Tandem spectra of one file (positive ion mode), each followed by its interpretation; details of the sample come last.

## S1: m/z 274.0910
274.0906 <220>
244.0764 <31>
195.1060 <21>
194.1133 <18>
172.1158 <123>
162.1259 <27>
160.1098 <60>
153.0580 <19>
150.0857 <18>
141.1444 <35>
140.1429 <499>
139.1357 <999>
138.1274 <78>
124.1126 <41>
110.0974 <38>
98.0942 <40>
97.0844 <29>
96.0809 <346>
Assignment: Low-mass fragments fit 96.0809 C6H10N+. Eluted at 4.2 min.

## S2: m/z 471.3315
471.3311 <547> [C26H47O7+ (precursor)]
360.2082 <197>
359.2055 <999> [C18H31O7+]
321.2409 <93> [C20H33O3+]
315.1788 <91> [C16H27O6+]
278.2178 <86>
277.2144 <330> [C18H29O2+]
271.1536 <80> [C14H23O5+]
253.1413 <73>
233.1888 <170> [C16H25O+]
209.1169 <109> [C12H17O3+]
191.1052 <96> [C12H15O2+]
177.1140 <209>
165.0901 <169> [C10H13O2+]
147.0801 <106> [C10H11O+]
135.0787 <93>
133.0856 <173>
121.0639 <247> [C8H9O+]
Assignment: Tentatively CC(C)(C)CC(C)(C)c1ccc(OCCOCCOCCOCCOCCOCCO)cc1 (C26H46O7, [M+H]+). Likely class: Benzene and substituted derivatives. Estimated probability 0.59. Eluted at 5.5 min.
Chance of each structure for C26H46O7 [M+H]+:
0.59 CC(C)(C)CC(C)(C)c1ccc(OCCOCCOCCOCCOCCOCCO)cc1
0.41 something else

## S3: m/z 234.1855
234.1854 <999> [C15H24NO+ (precursor)]
179.1277 <11>
178.1224 <61> [C11H16NO+]
128.1410 <12>
123.0634 <19>
122.0603 <48> [C7H8NO+]
106.0367 <43>
105.0339 <429> [C7H5O+]
104.0495 <28> [C7H6N+]
Assignment: Tentatively N,N-dibutylbenzamide, CCCCN(CCCC)C(=O)c1ccccc1 (C15H23NO, [M+H]+). Likely class: Benzene and substituted derivatives. Estimated probability 0.51. Eluted at 4.5 min.
Chance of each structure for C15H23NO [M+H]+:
0.51 N,N-dibutylbenzamide, CCCCN(CCCC)C(=O)c1ccccc1
0.49 something else

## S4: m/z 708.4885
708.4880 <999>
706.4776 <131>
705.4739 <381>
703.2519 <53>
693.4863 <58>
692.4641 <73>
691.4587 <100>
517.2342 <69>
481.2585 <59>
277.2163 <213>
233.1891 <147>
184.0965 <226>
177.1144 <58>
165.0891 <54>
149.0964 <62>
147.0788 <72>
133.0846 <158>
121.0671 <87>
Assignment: Best ion formula, uncertain: C36H70NO12+. A better scan would help confirm this. Eluted at 5.4 min.

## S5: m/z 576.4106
576.4112 <999> [C30H58NO9+ (precursor)]
561.3894 <54>
560.3869 <186>
559.3825 <489> [C30H55O9+]
448.2719 <43>
447.2572 <89> [C22H39O9+ from *c1ccc(OCCOCCOCCOCCOCCOCCOCCOCCO)cc1]
321.2404 <43>
277.2167 <173> [C18H29O2+ from *CCOCCOc1ccc(C(C)(C)CC(C)(C)C)cc1]
234.1913 <66>
233.1891 <319> [C16H25O+ from *CCOc1ccc(C(C)(C)CC(C)(C)C)cc1]
177.1110 <55> [C8H17O4+ from *CCOCCOCCOCCO]
165.0914 <76> [C10H13O2+]
149.0969 <40> [C10H13O+]
148.0825 <39>
147.0787 <178>
135.0800 <55> [C9H11O+]
133.0858 <153> [C6H13O3+ from *CCOCCOCCO]
121.0645 <148> [C8H9O+]
Assignment: [M+NH4]+ of C30H54O9, probably Anapoe-X-114, CC(C)(C)CC(C)(C)c1ccc(OCCOCCOCCOCCOCCOCCOCCOCCO)cc1. Likely class: Benzene and substituted derivatives. Estimated probability 0.72. Eluted at 5.4 min.
Chance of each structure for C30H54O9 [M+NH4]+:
0.72 Anapoe-X-114, CC(C)(C)CC(C)(C)c1ccc(OCCOCCOCCOCCOCCOCCOCCOCCO)cc1
0.04 CCCCCCCCc1ccc(OCCOCCOCCOCCOCCOCCOCCOCCO)cc1
0.24 something else

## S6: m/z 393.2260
348.2238 <193>
347.2224 <999> [C21H31O4+]
316.1950 <83>
315.1947 <315> [C20H27O3+]
283.1679 <75> [C19H23O2+]
209.1155 <55>
193.1217 <104> [C12H17O2+]
169.0843 <55>
168.0781 <67>
161.1327 <80> [C12H17+]
161.0939 <55>
155.0704 <44> [C8H11O3+]
153.0550 <48> [C8H9O3+]
147.1175 <135> [C11H15+]
145.1003 <64> [C11H13+]
133.1008 <93> [C10H13+]
119.0861 <70> [C9H11+]
107.0851 <50> [C8H11+]
Assignment: C22H33O6+; most likely C22H32O6 as [M+H]+. No structure assigned. Estimated probability 0.85. Eluted at 4.1 min.

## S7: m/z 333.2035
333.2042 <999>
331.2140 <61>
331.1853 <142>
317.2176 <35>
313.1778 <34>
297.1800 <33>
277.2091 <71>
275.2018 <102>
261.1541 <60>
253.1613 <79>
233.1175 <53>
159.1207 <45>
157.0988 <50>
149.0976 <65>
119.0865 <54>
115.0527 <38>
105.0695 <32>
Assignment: Best ion formula, uncertain: C18H30NaO4+. A better scan would help confirm this. Eluted at 3.8 min.

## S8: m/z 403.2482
401.2349 <26>
269.1195 <37>
268.1415 <43>
267.1372 <229>
253.1379 <24>
173.0964 <38>
172.1166 <41>
169.0826 <25>
168.0776 <200> [C9H12O3+•]
153.0538 <60> [C8H9O3+]
149.0595 <54> [C9H9O2+]
136.0838 <88>
136.0507 <23>
135.0807 <999> [C9H11O+]
108.0520 <23>
107.0493 <117> [C7H7O+]
101.0953 <32>
95.0505 <22>
Assignment: Best ion formula, uncertain: C24H35O5+. Estimated probability 0.61. Eluted at 4.4 min.

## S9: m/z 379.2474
348.2248 <202>
347.2218 <999> [C21H31O4+]
316.1977 <87>
315.1958 <357> [C20H27O3+]
270.1197 <60>
269.1165 <76>
257.1178 <89>
255.1720 <92>
209.1171 <64> [C12H17O3+]
193.1210 <61> [C12H17O2+]
169.0864 <62> [C9H13O3+]
161.1325 <89> [C12H17+]
161.0952 <71> [C11H13O+]
155.0685 <62>
147.1172 <135> [C11H15+]
145.1003 <103> [C11H13+]
133.1013 <79> [C10H13+]
121.0635 <81>
Assignment: C22H35O5+; most likely C22H34O5 as [M+H]+. No structure assigned. Estimated probability 0.81. Eluted at 4.1 min.

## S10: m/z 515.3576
515.3586 <999> [C28H51O8+ (precursor)]
403.2316 <614> [C20H35O8+]
359.2053 <116> [C18H31O7+]
347.2155 <136>
321.2432 <99> [C20H33O3+]
277.2162 <432> [C18H29O2+]
235.1320 <100> [C14H19O3+]
233.1903 <241> [C16H25O+]
229.0815 <96>
227.0821 <138>
209.1143 <211>
177.1125 <231>
173.0961 <104> [C12H13O+]
165.0911 <215> [C10H13O2+]
149.0990 <138>
147.0808 <163> [C10H11O+]
133.0854 <452>
121.0648 <169> [C8H9O+]
Assignment: Tentatively CC(C)(C)CC(C)(C)c1ccc(OCCOCCOCCOCCOCCOCCOCCO)cc1 (C28H50O8, [M+H]+). Likely class: Benzene and substituted derivatives. Estimated probability 0.60. Eluted at 5.5 min.
Chance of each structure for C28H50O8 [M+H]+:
0.60 CC(C)(C)CC(C)(C)c1ccc(OCCOCCOCCOCCOCCOCCOCCO)cc1
0.40 something else

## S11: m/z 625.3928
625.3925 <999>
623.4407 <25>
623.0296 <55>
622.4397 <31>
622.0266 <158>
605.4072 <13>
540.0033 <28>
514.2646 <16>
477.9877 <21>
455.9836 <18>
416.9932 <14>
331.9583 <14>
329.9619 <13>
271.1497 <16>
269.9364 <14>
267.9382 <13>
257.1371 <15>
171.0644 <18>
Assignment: Best ion formula, uncertain: C34H57O10+. The call may need more than this one scan. Eluted at 5.4 min.

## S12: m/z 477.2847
477.2806 <32> [C27H41O7+ (precursor)]
475.2924 <38>
389.1936 <27>
342.1761 <24>
341.1752 <66>
309.2078 <36>
253.1429 <24>
235.1302 <44>
211.1199 <25>
210.1217 <105>
209.1170 <999> [C12H17O3+ from *C(C)(C)c1ccc(OCC(O)CO)cc1]
191.1085 <29>
174.0990 <46>
173.0964 <128> [C12H13O+]
149.0594 <26>
136.0841 <33>
135.0808 <476> [C9H11O+]
107.0511 <46>
Assignment: [M+H]+ of C27H40O7, probably CCCCOCCOCC(O)COc1ccc(C(C)(C)c2ccc(OCC(O)CO)cc2)cc1. Likely class: Benzene and substituted derivatives. Estimated probability 0.72. Eluted at 3.7 min.
Chance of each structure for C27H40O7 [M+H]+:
0.72 CCCCOCCOCC(O)COc1ccc(C(C)(C)c2ccc(OCC(O)CO)cc2)cc1
0.28 something else

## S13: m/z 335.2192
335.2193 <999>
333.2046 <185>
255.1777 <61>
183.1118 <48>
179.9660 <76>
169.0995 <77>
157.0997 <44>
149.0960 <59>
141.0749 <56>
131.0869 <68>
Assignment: The ion is C18H32NaO4+. Eluted at 4.1 min.

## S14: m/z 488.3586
488.3571 <564> [C26H50NO7+ (precursor)]
473.3367 <47>
472.3347 <357>
471.3313 <999> [C26H47O7+]
360.2100 <95>
359.2067 <503> [C18H31O7+ from *c1ccc(OCCOCCOCCOCCOCCOCCO)cc1]
321.2383 <66>
315.1793 <42> [C16H27O6+]
277.2148 <157>
271.1554 <44> [C14H23O5+]
233.1903 <151> [C16H25O+ from *CCOc1ccc(C(C)(C)CC(C)(C)C)cc1]
177.1126 <84>
165.0906 <99> [C10H13O2+]
163.1122 <40>
149.0967 <37>
147.0803 <70> [C10H11O+]
133.0857 <87>
121.0642 <105> [C8H9O+]
Assignment: [M+NH4]+ of C26H46O7, probably CC(C)(C)CC(C)(C)c1ccc(OCCOCCOCCOCCOCCOCCO)cc1. Likely class: Benzene and substituted derivatives. Estimated probability 0.75. Eluted at 5.5 min.
Chance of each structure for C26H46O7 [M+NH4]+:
0.75 CC(C)(C)CC(C)(C)c1ccc(OCCOCCOCCOCCOCCOCCO)cc1
0.25 something else

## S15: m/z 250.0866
250.0858 <999> [C16H12NO2+ (precursor)]
233.0810 <38>
232.0725 <59>
222.0917 <64> [C15H12NO+]
220.0740 <25>
205.0846 <26>
204.0805 <56> [C15H10N+]
196.0746 <28> [C13H10NO+]
194.0940 <38>
179.0804 <24>
163.0569 <30>
162.0551 <47> [C9H8NO2+]
148.0471 <28>
147.0439 <104> [C9H7O2+]
144.0440 <43> [C9H6NO+]
129.0322 <31>
116.0488 <29> [C8H6N+]
105.0341 <66> [C7H5O+]
Assignment: Tentatively 2-phenyliminonaphthalene-1,4-dione, O=C1CC(=Nc2ccccc2)C(=O)c2ccccc21 or a related isomer (C16H11NO2, [M+H]+). Likely class: Naphthalenes. Estimated probability 0.56. Eluted at 3.8 min.
Chance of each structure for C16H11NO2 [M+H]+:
0.36 2-phenyliminonaphthalene-1,4-dione, O=C1CC(=Nc2ccccc2)C(=O)c2ccccc21
0.04 4-(Phenylamino)naphthalene-1,2-dione, O=C1C=C(Nc2ccccc2)c2ccccc2C1=O
0.04 5-hydroxy-4-phenyliminonaphthalen-1-one, O=C1C=CC(=Nc2ccccc2)c2c(O)cccc21
0.03 5-hydroxy-2-phenyliminonaphthalen-1-one, O=C1C(=Nc2ccccc2)C=Cc2c(O)cccc21
0.53 something else

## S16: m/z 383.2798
383.2789 <48> [C22H39O5+ (precursor)]
277.2169 <45> [C18H29O2+]
273.1580 <22>
272.1563 <119>
271.1545 <999> [C14H23O5+]
233.1905 <38>
227.1280 <13>
209.1171 <61> [C12H17O3+]
183.1011 <19>
177.1122 <33>
166.0944 <12>
165.0911 <153> [C10H13O2+]
150.0673 <13>
147.0801 <21>
133.0864 <46>
121.0652 <124> [C8H9O+]
103.0544 <12>
93.0701 <11>
Assignment: Tentatively Triton X-45(n=4), CC(C)(C)CC(C)(C)c1ccc(OCCOCCOCCOCCO)cc1 (C22H38O5, [M+H]+). Estimated probability 0.70. Eluted at 5.5 min.
Chance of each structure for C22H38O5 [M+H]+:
0.70 Triton X-45(n=4), CC(C)(C)CC(C)(C)c1ccc(OCCOCCOCCOCCO)cc1
0.04 CCCCCC(C)(C)c1ccc(OCCOCCOCCOCCO)cc1
0.26 something else

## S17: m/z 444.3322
444.3321 <160> [C24H46NO6+ (precursor)]
429.3114 <46>
428.3086 <210>
427.3062 <850> [C24H43O6+]
321.2406 <20>
317.1839 <36>
316.1832 <156>
315.1807 <999> [C16H27O6+ from *c1ccc(OCCOCCOCCOCCOCCO)cc1]
277.2154 <56>
271.1538 <32>
233.1897 <99> [C16H25O+ from *CCOc1ccc(C(C)(C)CC(C)(C)C)cc1]
209.1154 <51>
177.1109 <42>
165.0912 <99> [C10H13O2+]
163.1102 <19>
147.0798 <46> [C10H11O+]
133.0863 <69>
121.0649 <152> [C8H9O+]
Assignment: [M+NH4]+ of C24H42O6, probably CC(C)(C)CC(C)(C)c1ccc(OCCOCCOCCOCCOCCO)cc1. Likely class: Benzene and substituted derivatives. Estimated probability 0.75. Eluted at 5.5 min.
Chance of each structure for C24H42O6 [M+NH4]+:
0.75 CC(C)(C)CC(C)(C)c1ccc(OCCOCCOCCOCCOCCO)cc1
0.05 CCCCCC(C)(C)c1ccc(OCCOCCOCCOCCOCCO)cc1
0.20 something else

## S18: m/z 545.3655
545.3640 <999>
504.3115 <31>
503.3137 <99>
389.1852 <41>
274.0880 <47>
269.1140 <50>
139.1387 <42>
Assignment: The ion is C27H54NaO9+. Another ion of the same compound would help confirm this. Eluted at 4.2 min.

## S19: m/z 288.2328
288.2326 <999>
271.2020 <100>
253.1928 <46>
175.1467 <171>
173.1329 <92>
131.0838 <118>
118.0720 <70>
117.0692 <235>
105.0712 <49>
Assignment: The ion is C19H30NO+. A better scan would help confirm this. Eluted at 4.4 min.

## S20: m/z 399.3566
399.3568 <193> [C23H47N2O3+ (precursor)]
381.2615 <132>
297.2966 <386>
296.2953 <999> [C19H38NO+]
239.2388 <35>
Assignment: Likely pendecamaine, CCCCCCCCCCCCCCCC(=O)NCCC[N+](C)(C)CC(=O)[O-] or a close isomer (C23H46N2O3, [M+H]+). A better scan would help confirm this. Estimated probability 0.73. Eluted at 4.9 min.
Chance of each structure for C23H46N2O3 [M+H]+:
0.73 pendecamaine, CCCCCCCCCCCCCCCC(=O)NCCC[N+](C)(C)CC(=O)[O-]
0.27 something else

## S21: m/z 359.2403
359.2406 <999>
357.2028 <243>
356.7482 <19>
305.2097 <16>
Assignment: Best ion formula, uncertain: C17H36NaO6+. Another ion of the same compound would help confirm this. Eluted at 4.1 min.

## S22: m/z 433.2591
433.2536 <14> [C25H37O6+ (precursor)]
266.1836 <50>
265.1798 <239> [C16H25O3+]
210.1205 <124>
209.1177 <999> [C12H17O3+]
191.1065 <25>
173.0945 <22>
161.0969 <22>
137.0838 <11>
136.0838 <68>
135.0805 <768> [C9H11O+]
107.0494 <84> [C7H7O+]
Assignment: Tentatively CCCCOCC(O)COc1ccc(C(C)(C)c2ccc(OCC(O)CO)cc2)cc1 (C25H36O6, [M+H]+). Estimated probability 0.52. Eluted at 3.8 min.
Chance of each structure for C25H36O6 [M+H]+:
0.52 CCCCOCC(O)COc1ccc(C(C)(C)c2ccc(OCC(O)CO)cc2)cc1
0.03 CC(C)COCC(O)COc1ccc(C(C)(C)c2ccc(OCC(O)CO)cc2)cc1 (in silico)
0.45 something else

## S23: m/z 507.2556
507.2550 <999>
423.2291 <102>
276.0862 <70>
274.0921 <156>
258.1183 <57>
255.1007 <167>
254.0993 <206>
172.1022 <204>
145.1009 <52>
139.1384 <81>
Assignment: Best ion formula, uncertain: C25H40NaO9+. Another ion of the same compound would help confirm this. Eluted at 4.2 min.

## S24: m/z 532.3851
532.3827 <999> [C28H54NO8+ (precursor)]
517.3636 <74>
516.3600 <262>
515.3573 <762> [C28H51O8+]
404.2355 <78>
403.2340 <237> [C20H35O8+ from *c1ccc(OCCOCCOCCOCCOCCOCCOCCO)cc1]
321.2392 <74>
315.1806 <42> [C16H27O6+]
278.2182 <57>
277.2161 <138> [C18H29O2+ from *CCOCCOc1ccc(C(C)(C)CC(C)(C)C)cc1]
234.1915 <48>
233.1895 <241> [C16H25O+ from *CCOc1ccc(C(C)(C)CC(C)(C)C)cc1]
209.1152 <35>
177.1127 <92>
165.0917 <45> [C10H13O2+]
147.0814 <40> [C10H11O+]
133.0863 <102>
121.0655 <75> [C8H9O+]
Assignment: [M+NH4]+ of C28H50O8, probably CC(C)(C)CC(C)(C)c1ccc(OCCOCCOCCOCCOCCOCCOCCO)cc1. Estimated probability 0.75. Eluted at 5.5 min.
Chance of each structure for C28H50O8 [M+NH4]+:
0.75 CC(C)(C)CC(C)(C)c1ccc(OCCOCCOCCOCCOCCOCCOCCO)cc1
0.04 CCCCCC(C)(C)c1ccc(OCCOCCOCCOCCOCCOCCOCCO)cc1
0.21 something else

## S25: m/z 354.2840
175.1316 <695> [C9H19O3+]
149.0960 <189> [C10H13O+]
129.0705 <153> [C10H9+]
119.0762 <93>
104.0805 <167>
103.0754 <999> [C5H11O2+]
Assignment: C17H40NO6+; most likely C17H36O6 as [M+NH4]+. No structure assigned. Likely class: Organooxygen compounds. Estimated probability 0.73. Eluted at 4.1 min.
Chance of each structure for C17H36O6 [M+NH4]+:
0.52 CCCCOCCOCCOCOCCOCCOCCCC
0.08 CC(C)COCCOCCOCOCCOCCOCC(C)C
0.40 something else

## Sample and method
Sample origin: Cyanobacteria
Mass spectrometer: maXis
Study design: A library of fractions from cyanobacterial collections was profiled by LC-MS/MS for natural product discovery on plates 32, 33 and 34. Runs are fractions of different collections plus solvent blanks; no experimental groups are compared.
Dataset: Cyanobacteria Plate 32 33 34
Keywords: cyanobacterial extracts
